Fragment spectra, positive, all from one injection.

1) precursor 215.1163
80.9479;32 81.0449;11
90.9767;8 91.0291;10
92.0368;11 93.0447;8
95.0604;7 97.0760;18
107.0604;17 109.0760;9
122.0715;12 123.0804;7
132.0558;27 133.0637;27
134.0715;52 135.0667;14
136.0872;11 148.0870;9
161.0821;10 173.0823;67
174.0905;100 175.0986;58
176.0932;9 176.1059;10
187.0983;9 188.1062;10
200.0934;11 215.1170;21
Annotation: Small ions: 173.0823 C9H9N4+, 161.0821 C8H9N4+, 148.0870 C8H10N3+, 136.0872 C7H10N3+, 123.0804 C8H11O+, 109.0760 C6H9N2+, 107.0604 C6H7N2+, 97.0760 C5H9N2+, 95.0604 C5H7N2+, 93.0447 C5H5N2+, 91.0291 C5H3N2+, 81.0449 C4H5N2+. No formula scored well. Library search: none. RT 7.6 min.

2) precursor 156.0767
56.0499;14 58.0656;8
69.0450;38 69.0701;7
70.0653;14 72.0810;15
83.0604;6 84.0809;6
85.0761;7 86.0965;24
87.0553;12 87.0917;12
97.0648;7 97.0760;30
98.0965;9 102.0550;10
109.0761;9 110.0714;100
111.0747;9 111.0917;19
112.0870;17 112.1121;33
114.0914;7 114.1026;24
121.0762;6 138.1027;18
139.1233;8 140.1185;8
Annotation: Tentatively histidine, NC(Cc1c[nH]cn1)C(=O)O (C6H9N3O2, [M+H]+). Estimated probability 0.61. RT 8.0 min.
Peaks: 112.0870: C5H10N3+ loss of CO2 | 110.0714: C5H8N3+ loss of CH2O2 | 102.0550: C4H8NO2+ loss of C2H2N2 | 97.0760: C5H9N2+ loss of CHNO2 | 87.0553: C3H7N2O+ loss of C3H3NO | 85.0761: C4H9N2+ loss of C2HNO2 | 84.0809: C5H10N+ loss of CN2O2 | 83.0604: C4H7N2+ loss of C2H3NO2 | 72.0810: C4H10N+ loss of C2N2O2 | 70.0653: C4H8N+ loss of C2H2N2O2 | 69.0701: C5H9+ loss of CHN3O2 | 69.0450: C3H5N2+ loss of C3H5NO2 | 58.0656: C3H8N+ loss of C3H2N2O2 | 56.0499: C3H6N+ loss of C3H4N2O2
Structure candidates for C6H9N3O2 [M+H]+, most likely first: histidine, NC(Cc1c[nH]cn1)C(=O)O (0.61) | not listed (0.39)

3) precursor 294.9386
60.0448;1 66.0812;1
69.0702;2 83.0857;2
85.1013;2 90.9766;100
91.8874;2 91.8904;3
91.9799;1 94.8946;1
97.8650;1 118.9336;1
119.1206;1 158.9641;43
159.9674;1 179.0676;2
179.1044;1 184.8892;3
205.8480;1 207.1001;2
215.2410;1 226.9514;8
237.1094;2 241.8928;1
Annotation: Reads as inorganic or metal-containing ion. Estimated probability 0.80. RT 7.5 min.

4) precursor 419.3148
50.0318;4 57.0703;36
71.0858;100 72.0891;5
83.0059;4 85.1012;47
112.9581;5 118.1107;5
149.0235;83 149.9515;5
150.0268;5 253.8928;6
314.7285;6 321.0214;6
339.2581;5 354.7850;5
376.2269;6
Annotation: Ranked ion formulas (unconfirmed): C26H43O4+ 0.70. Top candidate: [M+H]+ of C26H42O4. If C26H43O4+: assigned ions: 149.0235 C8H5O3+, 85.1012 C6H13+, 71.0858 C5H11+, 57.0703 C4H9+. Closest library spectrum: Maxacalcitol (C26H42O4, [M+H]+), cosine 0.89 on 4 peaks; too weak to name it. RT 7.7 min.

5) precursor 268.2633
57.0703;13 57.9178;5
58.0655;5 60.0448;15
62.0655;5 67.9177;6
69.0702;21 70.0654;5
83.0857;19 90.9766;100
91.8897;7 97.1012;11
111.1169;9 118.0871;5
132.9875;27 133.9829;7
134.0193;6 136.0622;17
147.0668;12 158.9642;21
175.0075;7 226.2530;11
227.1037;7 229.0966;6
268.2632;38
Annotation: Best ion formula, uncertain: C17H34NO+. This scan alone may not settle the call. Some main peaks are unassigned, so the spectrum may be mixed. RT 7.4 min.

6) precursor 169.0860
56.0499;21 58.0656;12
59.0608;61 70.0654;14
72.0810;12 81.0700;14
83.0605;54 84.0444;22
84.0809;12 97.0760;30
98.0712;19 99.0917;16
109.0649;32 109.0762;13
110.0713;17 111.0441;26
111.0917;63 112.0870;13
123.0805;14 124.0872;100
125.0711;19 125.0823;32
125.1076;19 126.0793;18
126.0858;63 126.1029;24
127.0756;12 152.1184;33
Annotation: Mass differences fit C2H2O to 127.0756, HNCO to 126.0793, CH2O2 to 123.0805, C2H4O2 to 109.0649. Small ions: 127.0756 C7H11O2+, 125.0711 C6H9N2O+, 124.0872 C6H10N3+, 123.0805 C8H11O+, 112.0870 C5H10N3+, 111.0917 C6H11N2+, 111.0441 C6H7O2+, 110.0713 C5H8N3+, 109.0762 C6H9N2+, 109.0649 C7H9O+, 99.0917 C5H11N2+, 98.0712 C4H8N3+, 97.0760 C5H9N2+, 81.0700 C6H9+, 59.0608 C2H7N2+, 58.0656 C3H8N+. No formula scored well. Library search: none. RT 8.0 min.

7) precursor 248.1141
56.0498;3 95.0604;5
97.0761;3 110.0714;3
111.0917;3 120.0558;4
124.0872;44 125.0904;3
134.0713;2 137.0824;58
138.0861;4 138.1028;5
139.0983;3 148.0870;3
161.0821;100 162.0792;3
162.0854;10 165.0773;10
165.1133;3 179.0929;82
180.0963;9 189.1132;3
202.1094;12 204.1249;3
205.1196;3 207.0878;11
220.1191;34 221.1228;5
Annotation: Best ion formula, uncertain: C11H14N5O2+. Estimated probability 0.61. RT 7.8 min.
Peaks: 220.1191: C10H14N5O+ loss of CO | 207.0878: C9H11N4O2+ loss of C2H3N | 202.1094: C10H12N5+ loss of CH2O2 | 179.0929: C8H11N4O+ loss of C3H3NO | 165.0773: C7H9N4O+ loss of C4H5NO | 161.0821: C8H9N4+ loss of C3H5NO2 | 138.1028: C7H12N3+ loss of C4H2N2O2 | 137.0824: C6H9N4+ loss of C5H5NO2 | 124.0872: C6H10N3+ loss of C5H4N2O2 | 120.0558: C6H6N3+ loss of C5H8N2O2 | 95.0604: C5H7N2+ loss of C6H7N3O2

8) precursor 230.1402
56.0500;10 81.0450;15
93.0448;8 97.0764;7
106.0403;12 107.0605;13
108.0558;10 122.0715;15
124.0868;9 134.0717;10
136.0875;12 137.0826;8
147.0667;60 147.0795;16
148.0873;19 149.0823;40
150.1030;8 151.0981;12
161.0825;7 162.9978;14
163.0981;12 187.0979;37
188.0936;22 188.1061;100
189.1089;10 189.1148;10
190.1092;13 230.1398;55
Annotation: Best ion formula, uncertain: C12H16N5+. Another ion of the same compound would help confirm this. Estimated probability 0.87. RT 7.9 min.
Peaks: 230.1398: precursor | 190.1092: C9H12N5+ loss of C3H4 | 188.1061: C10H12N4+• | 188.0936: C9H10N5+ loss of C3H6 | 187.0979: C10H11N4+ loss of C2H5N | 163.0981: C8H11N4+ loss of C4H5N | 161.0825: C8H9N4+ loss of C4H7N | 151.0981: C7H11N4+ loss of C5H5N | 150.1030: C8H12N3+ loss of C4H4N2 | 149.0823: C7H9N4+ loss of C5H7N | 148.0873: C8H10N3+ loss of C4H6N2 | 147.0795: C8H9N3+• | 147.0667: C7H7N4+ loss of C5H9N | 137.0826: C6H9N4+ loss of C6H7N | 136.0875: C7H10N3+ loss of C5H6N2 | 134.0717: C7H8N3+ loss of C5H8N2 | 124.0868: C6H10N3+ loss of C6H6N2 | 122.0715: C6H8N3+ loss of C6H8N2 | 108.0558: C5H6N3+ loss of C7H10N2 | 107.0605: C6H7N2+ loss of C6H9N3 | 106.0403: C5H4N3+ loss of C7H12N2 | 97.0764: C5H9N2+ loss of C7H7N3 | 93.0448: C5H5N2+ loss of C7H11N3 | 81.0450: C4H5N2+ loss of C8H11N3 | 56.0500: C3H6N+ loss of C9H10N4

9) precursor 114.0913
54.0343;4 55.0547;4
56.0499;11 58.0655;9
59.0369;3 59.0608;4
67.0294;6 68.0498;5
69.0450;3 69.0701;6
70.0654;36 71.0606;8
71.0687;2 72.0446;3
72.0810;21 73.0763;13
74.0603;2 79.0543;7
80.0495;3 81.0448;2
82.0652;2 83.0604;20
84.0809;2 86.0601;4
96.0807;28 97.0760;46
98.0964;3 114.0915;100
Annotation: Likely formula C6H11NO ([M+H]+, ion C6H12NO+). Estimated probability 0.77. RT 8.0 min.
Peaks: 114.0915: precursor | 96.0807: C6H10N+ loss of H2O | 86.0601: C4H8NO+ loss of C2H4 | 84.0809: C5H10N+ loss of CH2O | 82.0652: C5H8N+ loss of CH4O | 80.0495: C5H6N+ loss of CH6O | 79.0543: C6H7+ loss of H2O + NH3 | 74.0603: C3H8NO+ loss of C3H4 | 72.0810: C4H10N+ loss of C2H2O | 72.0446: C3H6NO+ loss of C3H6 | 70.0654: C4H8N+ loss of C2H4O | 69.0701: C5H9+ loss of CH3NO | 68.0498: C4H6N+ loss of C2H6O | 58.0655: C3H8N+ loss of C3H4O | 56.0499: C3H6N+ loss of C3H6O | 55.0547: C4H7+ loss of C2H5NO | 54.0343: C3H4N+ loss of C3H8O
Structure candidates for C6H11NO [M+H]+, most likely first: Caprolactam, OC1=NCCCCC1 (0.40) | 3-iminohexan-2-one, CCCC(=N)C(C)=O (0.04) | not listed (0.56)

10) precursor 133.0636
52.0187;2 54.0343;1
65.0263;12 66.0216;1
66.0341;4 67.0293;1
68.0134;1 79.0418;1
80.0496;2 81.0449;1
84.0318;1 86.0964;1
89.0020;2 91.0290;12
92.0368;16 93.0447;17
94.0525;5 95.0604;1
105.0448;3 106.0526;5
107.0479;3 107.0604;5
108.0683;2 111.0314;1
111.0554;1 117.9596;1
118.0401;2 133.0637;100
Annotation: Mass differences fit HCN to 106.0526. Small ions: 118.0401 C6H4N3+, 105.0448 C6H5N2+, 93.0447 C5H5N2+, 91.0290 C5H3N2+, 86.0964 C5H12N+, 66.0341 C4H4N+. No formula scored well. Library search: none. RT 8.0 min.

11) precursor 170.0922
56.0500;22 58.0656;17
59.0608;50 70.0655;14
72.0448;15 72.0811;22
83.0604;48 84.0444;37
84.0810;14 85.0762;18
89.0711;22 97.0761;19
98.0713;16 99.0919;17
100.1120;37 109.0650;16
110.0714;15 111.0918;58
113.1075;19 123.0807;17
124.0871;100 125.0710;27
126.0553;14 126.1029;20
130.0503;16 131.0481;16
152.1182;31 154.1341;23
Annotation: Likely formula C7H11N3O2 ([M+H]+, ion C7H12N3O2+). Estimated probability 0.79. RT 8.0 min.
Peaks: 126.1029: C6H12N3+ loss of CO2 | 126.0553: C6H8NO2+ loss of CH4N2 | 125.0710: C6H9N2O+ loss of CH3NO | 124.0871: C6H10N3+ loss of CH2O2 | 111.0918: C6H11N2+ loss of CHNO2 | 110.0714: C5H8N3+ loss of C2H4O2 | 99.0919: C5H11N2+ loss of C2HNO2 | 98.0713: C4H8N3+ loss of C3H4O2 | 97.0761: C5H9N2+ loss of C2H3NO2 | 89.0711: C3H9N2O+ loss of C4H3NO | 85.0762: C4H9N2+ loss of C3H3NO2 | 84.0810: C5H10N+ loss of C2H2N2O2 | 84.0444: C4H6NO+ loss of C3H6N2O | 83.0604: C4H7N2+ loss of C3H5NO2 | 72.0811: C4H10N+ loss of C3H2N2O2 | 72.0448: C3H6NO+ loss of C4H6N2O | 70.0655: C4H8N+ loss of C3H4N2O2 | 59.0608: C2H7N2+ loss of C5H5NO2 | 58.0656: C3H8N+ loss of C4H4N2O2 | 56.0500: C3H6N+ loss of C4H6N2O2
Structure candidates, most likely first: 1-Methyl-L-histidine, Cn1cnc(CC(N)C(=O)O)c1 as [M+H]+ (0.06) | 3-methylhistidine, C[n+]1c[nH]cc1CC(N)C(=O)O as [M+H]+ (0.06) | 2-(1H-imidazol-5-ylmethylamino)propanoic acid, CC(NCc1cnc[nH]1)C(=O)O as [M+H]+ (0.04) | not listed (0.84)

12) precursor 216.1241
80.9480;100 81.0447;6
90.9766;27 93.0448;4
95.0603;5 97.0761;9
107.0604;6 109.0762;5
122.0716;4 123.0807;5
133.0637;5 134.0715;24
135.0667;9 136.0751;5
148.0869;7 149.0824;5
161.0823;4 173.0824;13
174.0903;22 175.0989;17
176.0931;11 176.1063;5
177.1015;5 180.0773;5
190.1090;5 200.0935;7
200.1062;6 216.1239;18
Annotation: Best ion formula, uncertain: C11H14N5+. The call may need more than this one scan. Some main peaks are unassigned, so the spectrum may be mixed. RT 7.4 min.

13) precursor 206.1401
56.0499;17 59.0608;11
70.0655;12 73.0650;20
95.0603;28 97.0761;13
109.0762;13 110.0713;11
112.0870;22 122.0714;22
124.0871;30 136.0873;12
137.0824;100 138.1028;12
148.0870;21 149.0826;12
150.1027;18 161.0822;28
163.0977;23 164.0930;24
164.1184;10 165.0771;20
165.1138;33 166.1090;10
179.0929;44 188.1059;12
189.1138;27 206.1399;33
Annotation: Best ion formula, uncertain: C10H16N5+. Estimated probability 0.68. RT 7.8 min.
Peaks: 206.1399: precursor | 189.1138: C10H13N4+ loss of NH3 | 188.1059: C10H12N4+• | 166.1090: C7H12N5+ loss of C3H4 | 165.1138: C8H13N4+ loss of C2H3N | 164.1184: C9H14N3+ loss of CH2N2 | 164.0930: C7H10N5+ loss of C3H6 | 163.0977: C8H11N4+ loss of C2H5N | 161.0822: C8H9N4+ loss of C2H7N | 150.1027: C8H12N3+ loss of C2H4N2 | 149.0826: C7H9N4+ loss of C3H7N | 148.0870: C8H10N3+ loss of C2H6N2 | 138.1028: C7H12N3+ loss of C3H4N2 | 137.0824: C6H9N4+ loss of C4H7N | 136.0873: C7H10N3+ loss of C3H6N2 | 124.0871: C6H10N3+ loss of C4H6N2 | 122.0714: C6H8N3+ loss of C4H8N2 | 112.0870: C5H10N3+ loss of C5H6N2 | 110.0713: C5H8N3+ loss of C5H8N2 | 109.0762: C6H9N2+ loss of C4H7N3 | 97.0761: C5H9N2+ loss of C5H7N3 | 95.0603: C5H7N2+ loss of C5H9N3 | 70.0655: C4H8N+ loss of C6H8N4 | 59.0608: C2H7N2+ loss of C8H9N3 | 56.0499: C3H6N+ loss of C7H10N4

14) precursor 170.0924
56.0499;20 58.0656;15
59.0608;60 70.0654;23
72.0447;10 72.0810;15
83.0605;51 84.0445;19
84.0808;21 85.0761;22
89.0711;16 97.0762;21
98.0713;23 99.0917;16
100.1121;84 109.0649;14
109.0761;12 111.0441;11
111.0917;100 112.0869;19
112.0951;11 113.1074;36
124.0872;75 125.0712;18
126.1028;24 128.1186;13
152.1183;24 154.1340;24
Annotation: Likely formula C7H11N3O2 ([M+H]+, ion C7H12N3O2+). Estimated probability 0.79. RT 7.6 min.
Peaks: 126.1028: C6H12N3+ loss of CO2 | 125.0712: C6H9N2O+ loss of CH3NO | 124.0872: C6H10N3+ loss of CH2O2 | 112.0869: C5H10N3+ loss of C2H2O2 | 111.0917: C6H11N2+ loss of CHNO2 | 111.0441: C6H7O2+ loss of CH5N3 | 109.0761: C6H9N2+ loss of CH3NO2 | 99.0917: C5H11N2+ loss of C2HNO2 | 98.0713: C4H8N3+ loss of C3H4O2 | 97.0762: C5H9N2+ loss of C2H3NO2 | 89.0711: C3H9N2O+ loss of C4H3NO | 85.0761: C4H9N2+ loss of C3H3NO2 | 84.0808: C5H10N+ loss of C2H2N2O2 | 84.0445: C4H6NO+ loss of C3H6N2O | 83.0605: C4H7N2+ loss of C3H5NO2 | 72.0810: C4H10N+ loss of C3H2N2O2 | 72.0447: C3H6NO+ loss of C4H6N2O | 70.0654: C4H8N+ loss of C3H4N2O2 | 59.0608: C2H7N2+ loss of C5H5NO2 | 58.0656: C3H8N+ loss of C4H4N2O2 | 56.0499: C3H6N+ loss of C4H6N2O2
Structure candidates, most likely first: 1-Methyl-L-histidine, Cn1cnc(CC(N)C(=O)O)c1 as [M+H]+ (0.06) | 3-methylhistidine, C[n+]1c[nH]cc1CC(N)C(=O)O as [M+H]+ (0.06) | 2-(1H-imidazol-5-ylmethylamino)propanoic acid, CC(NCc1cnc[nH]1)C(=O)O as [M+H]+ (0.04) | not listed (0.84)

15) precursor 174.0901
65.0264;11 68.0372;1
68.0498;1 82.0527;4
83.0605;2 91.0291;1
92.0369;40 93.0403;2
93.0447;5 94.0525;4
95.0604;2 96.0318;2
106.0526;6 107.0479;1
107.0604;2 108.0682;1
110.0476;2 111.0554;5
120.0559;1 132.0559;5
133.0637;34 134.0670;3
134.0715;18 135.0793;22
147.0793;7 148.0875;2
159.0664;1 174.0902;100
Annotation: Mass differences fit HCN to 147.0793. Small ions: 134.0715 C7H8N3+, 132.0559 C7H6N3+. No formula scored well. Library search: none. RT 7.8 min.

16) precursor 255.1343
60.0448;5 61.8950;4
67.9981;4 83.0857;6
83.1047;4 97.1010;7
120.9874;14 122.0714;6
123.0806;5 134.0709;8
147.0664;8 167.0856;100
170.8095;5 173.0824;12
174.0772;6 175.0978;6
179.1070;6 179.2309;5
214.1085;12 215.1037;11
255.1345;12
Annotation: Best ion formula, uncertain: C13H15N6+. Another ion of the same compound would help confirm this. Some main peaks are unassigned, so the spectrum may be mixed. RT 8.0 min.

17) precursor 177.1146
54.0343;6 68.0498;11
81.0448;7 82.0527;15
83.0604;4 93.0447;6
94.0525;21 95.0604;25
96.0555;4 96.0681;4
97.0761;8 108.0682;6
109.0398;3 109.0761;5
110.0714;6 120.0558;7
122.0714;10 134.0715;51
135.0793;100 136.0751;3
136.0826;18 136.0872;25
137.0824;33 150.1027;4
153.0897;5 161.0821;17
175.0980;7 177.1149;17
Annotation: Small ions: 161.0821 C8H9N4+, 137.0824 C6H9N4+, 136.0872 C7H10N3+, 134.0715 C7H8N3+, 122.0714 C6H8N3+, 120.0558 C6H6N3+, 110.0714 C5H8N3+, 109.0761 C6H9N2+, 97.0761 C5H9N2+, 95.0604 C5H7N2+, 93.0447 C5H5N2+, 81.0448 C4H5N2+, 68.0498 C4H6N+, 54.0343 C3H4N+. No formula scored well. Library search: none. RT 8.0 min.

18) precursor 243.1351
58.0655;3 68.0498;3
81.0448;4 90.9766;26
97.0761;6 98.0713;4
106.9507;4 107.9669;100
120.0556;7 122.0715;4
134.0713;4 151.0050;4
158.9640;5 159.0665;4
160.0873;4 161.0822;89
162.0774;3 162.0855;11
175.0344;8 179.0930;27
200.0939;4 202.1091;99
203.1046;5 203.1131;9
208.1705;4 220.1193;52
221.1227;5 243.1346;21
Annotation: The ion is C12H15N6+. Another ion of the same compound would help confirm this. Some main peaks are unassigned, so the spectrum may be mixed. RT 7.7 min.

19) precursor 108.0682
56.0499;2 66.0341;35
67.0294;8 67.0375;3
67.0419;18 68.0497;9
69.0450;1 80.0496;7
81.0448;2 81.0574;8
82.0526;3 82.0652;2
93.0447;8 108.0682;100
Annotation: Mass differences fit HCN to 81.0574. Small ions: 93.0447 C5H5N2+, 81.0448 C4H5N2+, 80.0496 C5H6N+, 68.0497 C4H6N+, 67.0294 C3H3N2+, 66.0341 C4H4N+. No formula scored well. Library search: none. RT 7.9 min.

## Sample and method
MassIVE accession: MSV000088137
